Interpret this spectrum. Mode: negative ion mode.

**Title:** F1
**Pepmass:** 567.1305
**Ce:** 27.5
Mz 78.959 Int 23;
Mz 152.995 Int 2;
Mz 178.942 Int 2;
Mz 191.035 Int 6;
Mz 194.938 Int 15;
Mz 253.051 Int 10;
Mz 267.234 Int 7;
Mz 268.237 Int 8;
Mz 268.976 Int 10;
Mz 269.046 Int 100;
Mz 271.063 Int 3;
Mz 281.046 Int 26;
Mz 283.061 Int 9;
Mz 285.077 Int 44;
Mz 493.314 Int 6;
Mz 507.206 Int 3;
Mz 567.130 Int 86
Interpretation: Tentative composition C32H23O10-.
Peaks:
- 191.035 = C10H7O4-
- 253.051 = C15H9O4-
- 269.046 = C15H9O5-
- 281.046 = C16H9O5-
- 283.061 = C16H11O5-
- 285.077 = C16H13O5-
- 567.130 = C32H23O10- precursor

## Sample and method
Study organism: Coptis chinensis
MS platform: Q Exactive
Data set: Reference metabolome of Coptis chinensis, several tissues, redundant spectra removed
